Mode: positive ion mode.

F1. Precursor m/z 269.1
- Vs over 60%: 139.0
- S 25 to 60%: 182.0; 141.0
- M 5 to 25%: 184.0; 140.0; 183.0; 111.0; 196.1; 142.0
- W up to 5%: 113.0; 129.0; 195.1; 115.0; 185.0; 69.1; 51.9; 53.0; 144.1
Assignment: Likely Moclobemide, O=C(NCCN1CCOCC1)c1ccc(Cl)cc1 or a close isomer (C13H17ClN2O2, [M+H]+). Likely class: Benzene and substituted derivatives. RT = 180 s

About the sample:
Acquired on: maXis
Extract: methanol
Run type: standard
Dose: 10 µM
Title: NIH Pharmacologically Active Library
